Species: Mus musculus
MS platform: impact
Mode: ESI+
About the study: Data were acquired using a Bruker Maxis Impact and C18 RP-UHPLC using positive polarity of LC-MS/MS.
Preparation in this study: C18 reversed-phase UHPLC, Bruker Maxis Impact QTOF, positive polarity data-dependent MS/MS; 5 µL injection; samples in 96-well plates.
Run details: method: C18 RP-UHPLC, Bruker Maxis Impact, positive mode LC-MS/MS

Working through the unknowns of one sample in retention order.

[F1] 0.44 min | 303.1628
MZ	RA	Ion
70.064	18	C4H8N+
72.080	19	C4H10N+
83.059	19	C4H7N2+
84.044	51	C4H6NO+
102.053	17	C4H8NO2+
110.069	100	C5H8N3+
118.084	42	C5H12NO2+
129.099	47
130.086	19	C6H12NO2+
140.079	24	C6H10N3O+
141.063	29	C6H9N2O2+
158.089	21
159.073	22
175.115	33
Call: Best ion formula, uncertain: C12H23N4O5+. A better scan would help confirm this. Confidence 0.71.
Candidates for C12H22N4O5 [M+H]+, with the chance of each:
- Gln-Gly-Val, CC(C)C(NC(=O)CNC(=O)C(N)CCC(N)=O)C(=O)O, p=33%
- something else, p=67%

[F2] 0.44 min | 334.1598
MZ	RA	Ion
84.044	16	C4H6NO+
102.053	63	C4H8NO2+
110.069	27	C5H8N3+
118.084	25	C5H12NO2+
126.052	68
144.063	55	C6H10NO3+
147.109	17
150.054	18	C8H8NO2+
154.047	43
171.072	57
183.110	39	C9H15N2O2+
189.084	100	C7H13N2O4+
201.121	22	C9H17N2O3+
229.115	23	C10H17N2O4+
Call: Tentatively Ser-Glu-Val, CC(C)C(NC(=O)C(CCC(=O)O)NC(=O)C(N)CO)C(=O)O or a related isomer (C13H23N3O7, [M+H]+). Confidence 0.57.
Candidates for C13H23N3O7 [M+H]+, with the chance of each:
- Ser-Glu-Val, CC(C)C(NC(=O)C(CCC(=O)O)NC(=O)C(N)CO)C(=O)O, p=57%
- Glu-Ser-Val, CC(C)C(NC(=O)C(CO)NC(=O)C(N)CCC(=O)O)C(=O)O, p=4%
- something else, p=39%

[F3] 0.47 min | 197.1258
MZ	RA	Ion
72.079	7	C4H10N+
84.043	6	C4H6NO+
84.080	33	C5H10N+
103.052	41	C8H7+ (loss of C2H10N2O2)
110.069	18
115.053	9	C9H7+ (loss of CH10N2O2)
120.079	100
121.082	11
129.096	7
130.066	6
130.083	22
142.062	6
147.108	7
170.057	8
Call: Tentatively Methyl l-phenylalaninate, COC(=O)C(N)Cc1ccccc1 or a related isomer (C10H13NO2, [M+NH4]+). Confidence 0.53.
Candidates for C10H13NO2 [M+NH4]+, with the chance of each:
- Methyl l-phenylalaninate, COC(=O)C(N)Cc1ccccc1, p=42%
- N-(2-hydroxy-2-phenylethyl)acetamide, CC(=O)NCC(O)c1ccccc1, p=4%
- something else, p=54%

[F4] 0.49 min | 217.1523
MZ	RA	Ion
72.080	100	C4H10N+
84.079	18	C5H10N+
86.095	6	C5H12N+
110.069	11
120.080	8
125.067	14
129.099	8
130.063	15
130.083	7
132.077	8
139.082	7
142.063	8
144.078	9
159.090	14
Call: Ion C10H21N2O3+, likely [M+H]+ of C10H20N2O3; structure open. Class: Carboxylic acids and derivatives. A better scan would help confirm this. Confidence 0.87.

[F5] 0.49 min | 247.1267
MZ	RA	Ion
72.080	36	C4H10N+
84.043	100	C4H6NO+
84.080	10	C5H10N+
102.053	8	C4H8NO2+
110.069	8
118.084	13	C5H12NO2+
120.078	15
129.099	10
130.046	18
136.060	23
137.106	8	C8H13N2+
156.099	34
184.094	93	C9H14NO3+ (loss of CH5NO2)
230.100	18	C10H16NO5+ (loss of NH3)
Call: Tentatively gamma-glutamylvaline, CC(C)C(NC(=O)CCC(N)C(=O)O)C(=O)O (C10H18N2O5, [M+H]+). Class: Carboxylic acids and derivatives. Confidence 0.54.
Candidates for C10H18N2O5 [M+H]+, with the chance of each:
- gamma-glutamylvaline, CC(C)C(NC(=O)CCC(N)C(=O)O)C(=O)O, p=54%
- 2-amino-5-[[(1S)-1-carboxybutyl]amino]-5-oxopentanoic acid, CCCC(NC(=O)CCC(N)C(=O)O)C(=O)O, p=4%
- H-glu-val-oh, CC(C)C(NC(=O)C(N)CCC(=O)O)C(=O)O, p=3%
- something else, p=39%

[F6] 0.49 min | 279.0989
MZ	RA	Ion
70.065	6	C4H8N+
84.043	73	C4H6NO+
87.026	8	C4H7S+
102.052	15	C4H8NO2+ (*CCC(N)C(=O)O)
104.051	60	C4H10NS+
120.078	45
122.058	13	C7H8NO+
130.047	19	C5H8NO3+ (*C(=O)CCC(N)C(=O)O)
133.029	100	C5H9O2S+ (*C(CCSC)C(=O)O)
142.047	6	C6H8NO3+
150.056	37	C5H12NO2S+ (*NC(CCSC)C(=O)O)
168.063	43	C8H10NO3+
170.060	8	C8H12NOS+
216.066	8	C9H14NO3S+ (loss of CH5NO2)
Call: Likely gamma-Glutamylmethionine, CSCCC(NC(=O)CCC(N)C(=O)O)C(=O)O (C10H18N2O5S, [M+H]+). Class: Carboxylic acids and derivatives. Confidence 0.78.
Candidates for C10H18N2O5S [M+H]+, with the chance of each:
- gamma-Glutamylmethionine, CSCCC(NC(=O)CCC(N)C(=O)O)C(=O)O, p=78%
- something else, p=22%

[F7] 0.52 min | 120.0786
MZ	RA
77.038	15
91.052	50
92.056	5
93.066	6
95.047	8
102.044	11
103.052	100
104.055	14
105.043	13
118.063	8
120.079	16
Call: Neutral losses: NH3 to 103.052. By mass alone: 77.038 C6H5+.

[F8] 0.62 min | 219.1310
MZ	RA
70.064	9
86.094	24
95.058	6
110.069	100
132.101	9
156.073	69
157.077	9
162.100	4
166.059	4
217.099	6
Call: Best ion formula, uncertain: C9H19N2O4+.

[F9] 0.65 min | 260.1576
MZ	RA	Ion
83.060	33	C4H7N2+
84.044	100	C4H6NO+
86.095	76	C5H12N+
129.062	18
129.098	14
130.061	12
130.087	16
132.079	13	C9H10N+
132.100	43	C6H14NO2+
159.088	17
170.059	11
196.141	19	C10H18N3O+ (loss of CH2O2 + H2O)
197.125	39	C10H17N2O2+ (loss of CH5NO2)
242.148	46	C11H20N3O3+ (loss of H2O)
Call: Tentatively Gln-Leu, CC(C)CC(NC(=O)C(N)CCC(N)=O)C(=O)O or a related isomer (C11H21N3O4, [M+H]+). Class: Carboxylic acids and derivatives. Confidence 0.52.
Candidates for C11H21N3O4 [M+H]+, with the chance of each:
- Gln-Leu, CC(C)CC(NC(=O)C(N)CCC(N)=O)C(=O)O, p=52%
- Gln-Ile, CCC(C)C(NC(=O)C(N)CCC(N)=O)C(=O)O, p=5%
- something else, p=43%

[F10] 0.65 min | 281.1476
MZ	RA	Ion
72.080	33	C4H10N+
84.079	11	C5H10N+
110.069	24
119.047	15	C8H7O+
123.040	17
123.078	12	C8H11O+
129.099	9
136.073	100
137.077	9
147.041	12	C9H7O2+
165.052	37	C9H9O3+
166.057	9
182.078	13	C9H12NO3+ (loss of C5H9NO)
201.043	8
Call: Ion C14H21N2O4+, likely [M+H]+ of C14H20N2O4; structure open. Class: Carboxylic acids and derivatives. Confidence 0.97.
Candidates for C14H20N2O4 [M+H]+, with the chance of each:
- Val-Tyr, CC(C)C(N)C(=O)NC(Cc1ccc(O)cc1)C(=O)O, p=30%
- CCCC(N)C(=O)NC(Cc1ccc(O)cc1)C(=O)O, p=4%
- something else, p=66%

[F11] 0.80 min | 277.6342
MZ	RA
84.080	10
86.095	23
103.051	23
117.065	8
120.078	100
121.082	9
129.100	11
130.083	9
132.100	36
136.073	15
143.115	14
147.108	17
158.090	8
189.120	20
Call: No confident match or formula.

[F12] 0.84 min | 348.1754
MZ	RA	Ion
84.043	15	C4H6NO+
86.095	26	C5H12N+
102.054	33	C4H8NO2+
110.069	19	C5H8N3+
126.052	80
132.099	28	C6H14NO2+
144.063	21	C6H10NO3+
154.048	30	C7H8NO3+
171.073	37	C7H11N2O3+
189.085	100	C7H13N2O4+
197.125	42	C10H17N2O2+
217.078	14	C8H13N2O5+
243.135	16
279.134	16
Call: Tentatively Ser-Glu-Ile, CCC(C)C(NC(=O)C(CCC(=O)O)NC(=O)C(N)CO)C(=O)O or a related isomer (C14H25N3O7, [M+H]+). Confidence 0.51.
Candidates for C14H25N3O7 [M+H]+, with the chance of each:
- Ser-Glu-Leu, CC(C)CC(NC(=O)C(CCC(=O)O)NC(=O)C(N)CO)C(=O)O, p=12%
- Ser-Glu-Ile, CCC(C)C(NC(=O)C(CCC(=O)O)NC(=O)C(N)CO)C(=O)O, p=10%
- something else, p=78%

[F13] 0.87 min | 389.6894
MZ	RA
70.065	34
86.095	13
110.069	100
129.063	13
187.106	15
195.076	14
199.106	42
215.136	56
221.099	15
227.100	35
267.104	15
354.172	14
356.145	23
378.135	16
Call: By mass alone: 86.095 C5H12N+, 70.065 C4H8N+.

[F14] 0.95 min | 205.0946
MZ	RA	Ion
91.053	7	C7H7+
115.052	22	C9H7+ (loss of C2H6N2O2)
117.056	16
118.063	100	C8H8N+ (*c1c[nH]c2ccccc12)
119.066	7
130.063	19	C9H8N+ indolylmethyl (quinolinium)
132.078	30	C9H10N+ (*Cc1c[nH]c2ccccc12)
142.063	27	C10H8N+ (loss of CH5NO2)
143.070	55
144.078	47	C10H10N+ (loss of CH3NO2)
146.058	96	C9H8NO+ (loss of C2H5NO)
159.089	16	C10H11N2+ tryptophan immonium
170.057	19	C11H8NO+ (loss of H2O + NH3)
188.068	12	C11H10NO2+ (loss of NH3)
Call: Likely Tryptophan, NC(Cc1c[nH]c2ccccc12)C(=O)O (C11H12N2O2, [M+H]+). Class: Indoles and derivatives. Confidence 0.72.
Candidates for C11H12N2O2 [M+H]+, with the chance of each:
- Tryptophan, NC(Cc1c[nH]c2ccccc12)C(=O)O, p=72%
- something else, p=28%

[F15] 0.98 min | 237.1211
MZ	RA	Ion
93.041	5
95.058	5	C5H7N2+
110.069	59
120.079	100
121.081	10
131.046	5
164.114	6
166.060	6
166.083	12
178.132	9
220.107	5
223.153	7
Call: Ion C12H17N2O3+, likely [M+H]+ of C12H16N2O3; structure open. A better scan would help confirm this. Confidence 0.83.
